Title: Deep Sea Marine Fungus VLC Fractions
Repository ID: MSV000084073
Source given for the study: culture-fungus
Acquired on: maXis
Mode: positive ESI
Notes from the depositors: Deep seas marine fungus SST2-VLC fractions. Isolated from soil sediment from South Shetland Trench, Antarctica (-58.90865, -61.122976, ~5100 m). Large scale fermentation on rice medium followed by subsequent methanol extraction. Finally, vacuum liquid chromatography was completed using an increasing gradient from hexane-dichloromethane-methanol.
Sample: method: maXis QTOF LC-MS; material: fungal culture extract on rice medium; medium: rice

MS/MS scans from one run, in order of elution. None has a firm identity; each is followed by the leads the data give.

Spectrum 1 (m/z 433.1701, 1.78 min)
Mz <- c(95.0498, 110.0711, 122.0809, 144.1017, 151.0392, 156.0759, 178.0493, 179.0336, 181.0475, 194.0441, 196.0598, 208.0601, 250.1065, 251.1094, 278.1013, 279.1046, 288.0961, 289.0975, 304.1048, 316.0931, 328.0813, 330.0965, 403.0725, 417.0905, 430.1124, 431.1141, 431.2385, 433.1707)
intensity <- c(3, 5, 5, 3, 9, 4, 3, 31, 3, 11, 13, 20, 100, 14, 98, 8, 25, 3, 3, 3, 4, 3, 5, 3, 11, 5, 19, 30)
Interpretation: C20H25N4O7+; most likely C20H24N4O7 as [M+H]+. No structure assigned. Class: Carboxylic acids and derivatives. Confidence 0.80.
Peak assignments: 433.1707 = C20H25N4O7+ precursor; 328.0813 = C17H14NO6+; 288.0961 = C14H14N3O4+; 278.1013 = C14H16NO5+; 250.1065 = C13H16NO4+; 208.0601 = C10H10NO4+; 196.0598 = C9H10NO4+; 194.0441 = C9H8NO4+; 151.0392 = C8H7O3+; 122.0809 = C4H12NO3+; 110.0711 = C5H8N3+

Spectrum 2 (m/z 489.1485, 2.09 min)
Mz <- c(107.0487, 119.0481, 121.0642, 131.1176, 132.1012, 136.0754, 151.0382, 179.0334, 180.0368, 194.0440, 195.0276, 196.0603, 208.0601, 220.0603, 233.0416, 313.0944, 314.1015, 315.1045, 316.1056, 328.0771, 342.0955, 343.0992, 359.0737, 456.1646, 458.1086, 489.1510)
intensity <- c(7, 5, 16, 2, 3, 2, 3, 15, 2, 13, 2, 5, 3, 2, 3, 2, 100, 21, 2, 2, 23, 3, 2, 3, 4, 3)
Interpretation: C23H25N2O10+; most likely C23H24N2O10 as [M+H]+. No structure assigned. Confidence 0.74.
Peak assignments: 489.1510 = C23H25N2O10+ precursor; 342.0955 = C18H16NO6+; 314.1015 = C17H16NO5+; 196.0603 = C9H10NO4+; 194.0440 = C9H8NO4+; 179.0334 = C9H7O4+; 121.0642 = C8H9O+; 119.0481 = C8H7O+; 107.0487 = C7H7O+

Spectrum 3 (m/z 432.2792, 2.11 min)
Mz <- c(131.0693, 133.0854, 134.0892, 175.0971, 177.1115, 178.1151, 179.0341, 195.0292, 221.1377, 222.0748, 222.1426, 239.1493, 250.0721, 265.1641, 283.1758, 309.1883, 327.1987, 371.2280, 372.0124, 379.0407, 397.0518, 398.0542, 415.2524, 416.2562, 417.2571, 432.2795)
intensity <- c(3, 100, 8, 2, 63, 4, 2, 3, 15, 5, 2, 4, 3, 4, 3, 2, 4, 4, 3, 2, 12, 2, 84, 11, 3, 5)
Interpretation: Likely Nonaethylene glycol, OCCOCCOCCOCCOCCOCCOCCOCCOCCO (C18H38O10, [M+NH4]+). Class: Organooxygen compounds. Confidence 0.88.
Peak assignments: 432.2795 = C18H42NO10+ precursor; 415.2524 = C18H39O10+ (NH3 lost); 221.1377 = C10H21O5+ (*CCOCCOCCOCCOCCO); 177.1115 = C8H17O4+ (*CCOCCOCCOCCO); 133.0854 = C6H13O3+ (*CCOCCOCCO)
Structure candidates for C18H38O10 [M+NH4]+, most likely first: Nonaethylene glycol, OCCOCCOCCOCCOCCOCCOCCOCCOCCO: 88%; something else: 12%

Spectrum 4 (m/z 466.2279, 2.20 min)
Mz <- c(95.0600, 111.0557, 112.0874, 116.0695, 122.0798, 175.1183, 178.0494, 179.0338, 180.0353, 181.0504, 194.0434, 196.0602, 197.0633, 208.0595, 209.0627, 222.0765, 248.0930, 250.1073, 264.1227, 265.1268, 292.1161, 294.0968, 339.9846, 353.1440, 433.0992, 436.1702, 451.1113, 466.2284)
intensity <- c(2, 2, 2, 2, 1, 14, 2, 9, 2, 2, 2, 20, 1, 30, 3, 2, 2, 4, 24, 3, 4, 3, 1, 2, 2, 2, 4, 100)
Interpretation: By mass alone: 95.0600 C5H7N2+. Formula candidates: C21H32N5O7+ (82% of fragment height).

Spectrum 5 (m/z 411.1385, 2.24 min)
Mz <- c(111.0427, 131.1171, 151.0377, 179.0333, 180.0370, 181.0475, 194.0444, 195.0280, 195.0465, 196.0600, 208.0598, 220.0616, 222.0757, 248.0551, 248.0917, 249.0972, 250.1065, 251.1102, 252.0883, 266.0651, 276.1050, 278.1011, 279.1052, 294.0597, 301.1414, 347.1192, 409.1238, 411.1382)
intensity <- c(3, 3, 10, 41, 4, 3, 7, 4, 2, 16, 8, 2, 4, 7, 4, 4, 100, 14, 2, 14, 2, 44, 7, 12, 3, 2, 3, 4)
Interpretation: C18H23N2O9+; most likely C18H22N2O9 as [M+H]+. No structure assigned. Confidence 0.86.
Peak assignments: 411.1382 = C18H23N2O9+ precursor; 294.0597 = C13H12NO7+; 278.1011 = C14H16NO5+; 266.0651 = C12H12NO6+; 250.1065 = C13H16NO4+; 248.0917 = C13H14NO4+; 248.0551 = C12H10NO5+; 208.0598 = C10H10NO4+; 196.0600 = C9H10NO4+; 195.0280 = C9H7O5+; 194.0444 = C9H8NO4+; 179.0333 = C9H7O4+; 151.0377 = C8H7O3+

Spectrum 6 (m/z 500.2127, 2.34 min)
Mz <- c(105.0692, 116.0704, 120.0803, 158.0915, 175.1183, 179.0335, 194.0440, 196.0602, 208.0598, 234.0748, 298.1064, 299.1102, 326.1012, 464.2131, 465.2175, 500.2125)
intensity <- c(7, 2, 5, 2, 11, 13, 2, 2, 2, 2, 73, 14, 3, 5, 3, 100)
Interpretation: C24H30N5O7+; most likely C24H29N5O7 as [M+H]+. No structure assigned. Class: Carboxylic acids and derivatives. Confidence 0.80.
Peak assignments: 500.2125 = C24H30N5O7+ precursor; 298.1064 = C17H16NO4+; 179.0335 = C9H7O4+; 175.1183 = C6H15N4O2+; 120.0803 = C8H10N+; 105.0692 = C8H9+

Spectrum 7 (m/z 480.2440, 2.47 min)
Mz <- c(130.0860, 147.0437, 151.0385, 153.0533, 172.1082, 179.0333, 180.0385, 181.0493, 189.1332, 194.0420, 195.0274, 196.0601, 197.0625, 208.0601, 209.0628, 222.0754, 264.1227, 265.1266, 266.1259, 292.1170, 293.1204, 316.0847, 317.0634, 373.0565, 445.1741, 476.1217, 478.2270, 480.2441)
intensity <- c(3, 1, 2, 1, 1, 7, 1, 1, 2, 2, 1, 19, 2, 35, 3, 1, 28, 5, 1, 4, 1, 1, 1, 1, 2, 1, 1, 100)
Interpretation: By mass alone: 130.0860 C6H12NO2+.

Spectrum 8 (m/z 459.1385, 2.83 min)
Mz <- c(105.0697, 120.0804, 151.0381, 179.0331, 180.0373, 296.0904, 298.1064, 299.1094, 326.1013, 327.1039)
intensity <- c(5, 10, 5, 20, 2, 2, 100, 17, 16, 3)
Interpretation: C22H23N2O9+; most likely C22H22N2O9 as [M+H]+. No structure assigned. Class: Carboxylic acids and derivatives. Confidence 0.87.
Peak assignments: 326.1013 = C18H16NO5+; 298.1064 = C17H16NO4+; 179.0331 = C9H7O4+; 151.0381 = C8H7O3+; 120.0804 = C8H10N+; 105.0697 = C8H9+
Structure candidates for C22H22N2O9 [M+H]+, most likely first: Cc1c(O)c(O)c(O)c2c1C(=O)N(C(Cc1ccccc1)C(=O)NC(CC(=O)O)C(=O)O)C2 (in silico): 15%; something else: 85%

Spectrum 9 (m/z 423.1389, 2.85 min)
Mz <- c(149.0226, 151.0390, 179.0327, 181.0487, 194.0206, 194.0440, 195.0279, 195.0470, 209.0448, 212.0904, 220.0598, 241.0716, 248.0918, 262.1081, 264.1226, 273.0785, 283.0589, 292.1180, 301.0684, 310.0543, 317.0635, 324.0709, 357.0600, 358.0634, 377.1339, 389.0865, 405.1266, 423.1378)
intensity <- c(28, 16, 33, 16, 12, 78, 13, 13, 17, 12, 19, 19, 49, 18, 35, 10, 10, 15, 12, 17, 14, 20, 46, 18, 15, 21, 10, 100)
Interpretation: Reads as calcium adduct ion (CaC15H29NO10+). Confidence 0.63.

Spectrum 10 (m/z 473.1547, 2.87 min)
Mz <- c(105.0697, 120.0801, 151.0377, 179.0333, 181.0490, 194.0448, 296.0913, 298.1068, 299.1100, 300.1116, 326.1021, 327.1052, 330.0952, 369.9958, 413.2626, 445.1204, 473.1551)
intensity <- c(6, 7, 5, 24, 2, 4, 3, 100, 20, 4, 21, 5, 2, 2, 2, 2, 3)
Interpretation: By mass alone: 120.0801 C8H10N+, 105.0697 C8H9+.

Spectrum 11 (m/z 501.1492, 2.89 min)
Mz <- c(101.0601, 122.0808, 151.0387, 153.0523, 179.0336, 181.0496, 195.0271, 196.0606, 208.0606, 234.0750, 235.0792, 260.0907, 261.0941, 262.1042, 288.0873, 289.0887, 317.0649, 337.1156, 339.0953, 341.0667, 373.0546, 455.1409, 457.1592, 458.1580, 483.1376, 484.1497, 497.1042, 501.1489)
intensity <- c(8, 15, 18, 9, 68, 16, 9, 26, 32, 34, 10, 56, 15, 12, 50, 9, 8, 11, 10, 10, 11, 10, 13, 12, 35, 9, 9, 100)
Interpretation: Mass differences fit H2O to 483.1376, CO2 to 457.1592. By mass alone: 122.0808 C4H12NO3+.

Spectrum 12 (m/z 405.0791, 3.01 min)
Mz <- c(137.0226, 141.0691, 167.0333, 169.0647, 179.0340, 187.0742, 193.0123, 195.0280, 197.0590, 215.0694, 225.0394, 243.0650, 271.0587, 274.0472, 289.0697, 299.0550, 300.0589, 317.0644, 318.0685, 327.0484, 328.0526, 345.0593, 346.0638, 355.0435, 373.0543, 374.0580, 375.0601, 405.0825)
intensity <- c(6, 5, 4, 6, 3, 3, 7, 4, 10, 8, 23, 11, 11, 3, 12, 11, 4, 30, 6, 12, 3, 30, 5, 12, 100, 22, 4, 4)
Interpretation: C19H17O10+; most likely C19H16O10 as [M+H]+. No structure assigned. Confidence 0.87.
Peak assignments: 405.0825 = C19H17O10+ precursor; 373.0543 = C18H13O9+ (CH4O lost); 355.0435 = C18H11O8+ (CH6O2 lost); 345.0593 = C17H13O8+ (C2H4O2 lost); 327.0484 = C17H11O7+ (C2H6O3 lost); 317.0644 = C16H13O7+ (C3H4O3 lost); 289.0697 = C15H13O6+; 271.0587 = C15H11O5+; 243.0650 = C14H11O4+; 225.0394 = C10H9O6+; 215.0694 = C13H11O3+; 197.0590 = C13H9O2+; 195.0280 = C9H7O5+; 193.0123 = C9H5O5+; 169.0647 = C12H9O+; 141.0691 = C11H9+; 137.0226 = C7H5O3+

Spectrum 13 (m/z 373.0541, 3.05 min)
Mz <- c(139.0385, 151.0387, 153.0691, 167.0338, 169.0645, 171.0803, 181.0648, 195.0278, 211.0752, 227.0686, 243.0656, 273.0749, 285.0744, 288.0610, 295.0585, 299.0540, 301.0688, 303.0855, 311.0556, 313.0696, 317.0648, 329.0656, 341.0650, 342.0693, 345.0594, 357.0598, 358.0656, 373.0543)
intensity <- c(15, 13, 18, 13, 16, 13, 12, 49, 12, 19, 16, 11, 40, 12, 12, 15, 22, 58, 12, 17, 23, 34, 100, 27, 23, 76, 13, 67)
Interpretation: C18H13O9+; most likely C18H12O9 as [M+H]+. No structure assigned.

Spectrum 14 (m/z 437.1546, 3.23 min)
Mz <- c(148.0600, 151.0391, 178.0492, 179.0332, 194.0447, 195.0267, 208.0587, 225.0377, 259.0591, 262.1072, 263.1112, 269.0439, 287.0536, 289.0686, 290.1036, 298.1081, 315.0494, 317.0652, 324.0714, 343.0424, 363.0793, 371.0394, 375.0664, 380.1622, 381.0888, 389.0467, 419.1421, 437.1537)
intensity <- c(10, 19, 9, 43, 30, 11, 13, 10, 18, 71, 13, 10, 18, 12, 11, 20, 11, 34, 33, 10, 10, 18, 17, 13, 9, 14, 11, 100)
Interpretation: By mass alone: 148.0600 C5H10NO4+.

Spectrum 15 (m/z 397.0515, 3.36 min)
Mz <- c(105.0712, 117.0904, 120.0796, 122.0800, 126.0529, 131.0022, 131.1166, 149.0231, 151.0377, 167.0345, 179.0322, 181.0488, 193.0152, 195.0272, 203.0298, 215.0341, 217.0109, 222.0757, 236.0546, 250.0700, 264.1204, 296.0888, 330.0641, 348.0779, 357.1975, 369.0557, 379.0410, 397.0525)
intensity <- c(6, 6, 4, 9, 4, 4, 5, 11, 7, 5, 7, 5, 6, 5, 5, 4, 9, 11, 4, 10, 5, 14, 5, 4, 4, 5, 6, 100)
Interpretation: Mass differences fit H2O to 379.0410, CO to 369.0557. By mass alone: 117.0904 C6H13O2+.
